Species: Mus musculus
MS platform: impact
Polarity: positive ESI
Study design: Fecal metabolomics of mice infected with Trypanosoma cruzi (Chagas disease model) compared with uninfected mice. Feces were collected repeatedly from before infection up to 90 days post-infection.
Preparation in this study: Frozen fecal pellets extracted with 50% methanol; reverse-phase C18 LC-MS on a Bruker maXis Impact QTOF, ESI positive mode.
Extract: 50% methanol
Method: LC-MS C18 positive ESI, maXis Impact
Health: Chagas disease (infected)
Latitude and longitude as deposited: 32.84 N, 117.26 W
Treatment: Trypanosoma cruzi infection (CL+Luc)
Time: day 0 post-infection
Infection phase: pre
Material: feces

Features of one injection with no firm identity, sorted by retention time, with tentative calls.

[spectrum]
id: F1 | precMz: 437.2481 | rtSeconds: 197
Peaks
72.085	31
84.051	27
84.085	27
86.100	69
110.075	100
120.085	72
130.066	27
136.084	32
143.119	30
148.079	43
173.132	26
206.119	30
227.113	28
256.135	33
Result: By mass alone: 130.066 C9H8N+.

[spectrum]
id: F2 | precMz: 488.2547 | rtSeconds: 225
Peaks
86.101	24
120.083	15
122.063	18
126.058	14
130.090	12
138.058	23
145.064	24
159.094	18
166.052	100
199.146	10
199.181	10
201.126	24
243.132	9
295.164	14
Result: Unassigned.

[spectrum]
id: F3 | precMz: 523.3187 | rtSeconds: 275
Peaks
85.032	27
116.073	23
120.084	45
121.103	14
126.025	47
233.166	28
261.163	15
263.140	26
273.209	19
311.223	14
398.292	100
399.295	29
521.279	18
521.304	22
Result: By mass alone: 121.103 C9H13+.

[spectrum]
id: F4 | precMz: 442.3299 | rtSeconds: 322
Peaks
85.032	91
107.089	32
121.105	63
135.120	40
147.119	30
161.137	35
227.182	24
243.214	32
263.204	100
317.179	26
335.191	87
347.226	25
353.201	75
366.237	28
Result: By mass alone: 147.119 C11H15+.

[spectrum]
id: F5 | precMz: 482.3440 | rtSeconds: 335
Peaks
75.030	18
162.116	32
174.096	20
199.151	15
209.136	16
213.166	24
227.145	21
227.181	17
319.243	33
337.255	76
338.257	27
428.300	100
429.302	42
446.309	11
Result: Not annotated.

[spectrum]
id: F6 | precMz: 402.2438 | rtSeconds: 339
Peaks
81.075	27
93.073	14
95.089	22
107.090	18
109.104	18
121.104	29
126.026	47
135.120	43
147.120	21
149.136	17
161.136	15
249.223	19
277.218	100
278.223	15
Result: Not annotated.

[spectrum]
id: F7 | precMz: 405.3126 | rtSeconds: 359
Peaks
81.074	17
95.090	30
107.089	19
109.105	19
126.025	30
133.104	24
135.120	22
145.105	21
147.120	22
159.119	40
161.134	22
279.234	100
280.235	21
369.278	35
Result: Tentative composition C27H42NaO+. This ion alone may not settle the call. Much of the strong signal is not assigned to this ion.

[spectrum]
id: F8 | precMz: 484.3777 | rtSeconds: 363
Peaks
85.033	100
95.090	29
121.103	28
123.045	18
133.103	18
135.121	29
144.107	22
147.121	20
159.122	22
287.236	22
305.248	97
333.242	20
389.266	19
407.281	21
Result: By mass alone: 133.103 C10H13+, 121.103 C9H13+.

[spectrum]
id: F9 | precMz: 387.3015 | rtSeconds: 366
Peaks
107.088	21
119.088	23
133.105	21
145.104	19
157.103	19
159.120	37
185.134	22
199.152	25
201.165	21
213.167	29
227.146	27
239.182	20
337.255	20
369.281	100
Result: By mass alone: 157.103 C12H13+.

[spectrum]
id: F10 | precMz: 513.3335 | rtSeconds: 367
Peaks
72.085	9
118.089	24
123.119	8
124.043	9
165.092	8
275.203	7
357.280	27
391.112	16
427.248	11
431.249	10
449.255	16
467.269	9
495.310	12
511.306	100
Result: By mass alone: 123.119 C9H15+.

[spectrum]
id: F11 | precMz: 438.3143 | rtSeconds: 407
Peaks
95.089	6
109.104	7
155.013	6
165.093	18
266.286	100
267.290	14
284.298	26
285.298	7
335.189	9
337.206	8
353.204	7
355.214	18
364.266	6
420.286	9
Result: Ranked ion formulas (unconfirmed): C27H40N3O2+ (57% of fragment height).

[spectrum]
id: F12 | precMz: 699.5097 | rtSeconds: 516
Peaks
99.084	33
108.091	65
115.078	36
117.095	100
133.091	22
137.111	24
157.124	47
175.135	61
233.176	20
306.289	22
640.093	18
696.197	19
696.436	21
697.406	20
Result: By mass alone: 157.124 C9H17O2+, 115.078 C6H11O2+.

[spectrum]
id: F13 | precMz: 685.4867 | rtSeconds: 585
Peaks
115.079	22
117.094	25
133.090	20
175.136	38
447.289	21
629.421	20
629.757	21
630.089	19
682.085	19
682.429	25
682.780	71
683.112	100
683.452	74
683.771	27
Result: Neutral losses: C4H8 to 629.421.

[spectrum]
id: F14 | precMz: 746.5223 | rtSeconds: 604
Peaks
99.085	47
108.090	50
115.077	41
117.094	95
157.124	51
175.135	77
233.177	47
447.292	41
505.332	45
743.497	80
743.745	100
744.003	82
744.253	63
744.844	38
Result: By mass alone: 157.124 C9H17O2+, 115.077 C6H11O2+.
